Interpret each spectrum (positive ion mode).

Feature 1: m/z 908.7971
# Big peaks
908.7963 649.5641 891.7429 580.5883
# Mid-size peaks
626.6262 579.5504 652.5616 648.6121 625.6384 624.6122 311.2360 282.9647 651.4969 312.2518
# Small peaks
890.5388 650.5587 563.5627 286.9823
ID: Tentative composition C59H106NO5+. This scan alone may not settle the call. tR 4107 s.

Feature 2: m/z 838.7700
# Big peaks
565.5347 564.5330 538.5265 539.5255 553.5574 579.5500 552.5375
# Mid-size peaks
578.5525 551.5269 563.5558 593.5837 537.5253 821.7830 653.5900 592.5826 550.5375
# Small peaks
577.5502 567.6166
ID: Tentative composition C52H102NO6+. The selected precursor is its M+2 isotope peak. tR 4108 s.

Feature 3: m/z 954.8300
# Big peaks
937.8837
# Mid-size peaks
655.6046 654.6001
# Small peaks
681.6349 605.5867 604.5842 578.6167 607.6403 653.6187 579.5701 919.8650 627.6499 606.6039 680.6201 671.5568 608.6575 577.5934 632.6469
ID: Tentative composition C61H110NO6+. The selected precursor is its M+2 isotope peak. tR 4110 s.

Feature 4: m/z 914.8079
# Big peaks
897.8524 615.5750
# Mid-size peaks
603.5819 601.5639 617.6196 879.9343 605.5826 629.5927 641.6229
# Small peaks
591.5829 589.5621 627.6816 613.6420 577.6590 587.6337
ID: Tentative composition C58H108NO6+. tR 4113 s.

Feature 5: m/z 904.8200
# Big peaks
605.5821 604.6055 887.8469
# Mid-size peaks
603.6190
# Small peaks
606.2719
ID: Tentative composition C57H108NO6+. The selected precursor is its M+2 isotope peak. tR 4117 s.

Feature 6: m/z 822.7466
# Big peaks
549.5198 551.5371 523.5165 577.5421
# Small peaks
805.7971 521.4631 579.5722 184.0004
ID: Tentative composition C51H100NO6+. tR 4119 s.

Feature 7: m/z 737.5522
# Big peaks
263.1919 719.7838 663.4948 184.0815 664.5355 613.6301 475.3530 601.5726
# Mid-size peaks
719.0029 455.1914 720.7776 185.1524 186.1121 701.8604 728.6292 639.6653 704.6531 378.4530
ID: Tentative composition C42H78N2O6P+. This scan alone may not settle the call. tR 4120 s.

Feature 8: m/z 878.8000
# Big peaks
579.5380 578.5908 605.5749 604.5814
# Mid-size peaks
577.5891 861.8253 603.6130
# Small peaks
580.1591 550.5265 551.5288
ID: Tentative composition C55H106NO6+. The selected precursor is its M+2 isotope peak. tR 4124 s.

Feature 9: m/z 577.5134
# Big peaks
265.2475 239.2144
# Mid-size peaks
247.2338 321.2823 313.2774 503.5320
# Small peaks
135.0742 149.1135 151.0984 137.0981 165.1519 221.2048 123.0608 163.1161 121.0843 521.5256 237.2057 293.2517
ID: Composition C37H69O4+; not identified further. This scan alone may not settle the call. tR 4125 s.

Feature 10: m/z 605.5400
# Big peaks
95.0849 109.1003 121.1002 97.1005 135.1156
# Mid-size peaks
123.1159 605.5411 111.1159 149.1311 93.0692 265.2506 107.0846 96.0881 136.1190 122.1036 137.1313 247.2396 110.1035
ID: Fragments with one fitting formula: 149.1311 C11H17+, 135.1156 C10H15+, 123.1159 C9H15+, 121.1002 C9H13+, 111.1159 C8H15+, 109.1003 C8H13+, 97.1005 C7H13+, 95.0849 C7H11+. Formula candidates: C34H73N2O6+ 0.42. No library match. tR 4134 s.

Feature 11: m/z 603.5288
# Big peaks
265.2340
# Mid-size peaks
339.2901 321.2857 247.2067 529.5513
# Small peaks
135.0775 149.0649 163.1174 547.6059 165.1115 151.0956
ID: Tentative composition C39H71O4+. tR 4138 s.

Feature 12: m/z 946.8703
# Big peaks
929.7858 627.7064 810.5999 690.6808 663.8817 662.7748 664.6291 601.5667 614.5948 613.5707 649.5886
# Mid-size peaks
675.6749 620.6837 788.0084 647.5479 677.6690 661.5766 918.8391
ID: Neutral losses: C2H4 to 918.8391. Tentative composition C60H116NO6+. tR 4141 s.

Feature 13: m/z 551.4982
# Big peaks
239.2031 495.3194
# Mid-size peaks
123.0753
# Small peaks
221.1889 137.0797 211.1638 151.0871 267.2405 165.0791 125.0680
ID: Composition C35H67O4+; not identified further. This scan alone may not settle the call. tR 4147 s.

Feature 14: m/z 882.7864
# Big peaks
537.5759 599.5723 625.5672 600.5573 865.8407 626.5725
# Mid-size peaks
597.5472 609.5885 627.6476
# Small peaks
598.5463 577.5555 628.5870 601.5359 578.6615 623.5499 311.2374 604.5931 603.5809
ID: Tentative composition C57H104NO5+. This scan alone may not settle the call. tR 4154 s.

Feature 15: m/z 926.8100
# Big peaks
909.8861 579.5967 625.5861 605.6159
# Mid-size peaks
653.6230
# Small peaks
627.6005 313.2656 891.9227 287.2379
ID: Composition C59H108NO6+; not identified further. This scan alone may not settle the call. tR 4156 s.

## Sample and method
Organism or sample type: Homo sapiens
Mass spectrometer: LTQ Orbitrap Velos
Preparation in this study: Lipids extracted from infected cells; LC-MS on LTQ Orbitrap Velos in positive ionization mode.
Strain: 2B4
Time: 24 h post-infection
Method: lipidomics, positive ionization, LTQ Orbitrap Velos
Dose: MOI 5
Treatment: icSARS-CoV infection
Material: cells
Project: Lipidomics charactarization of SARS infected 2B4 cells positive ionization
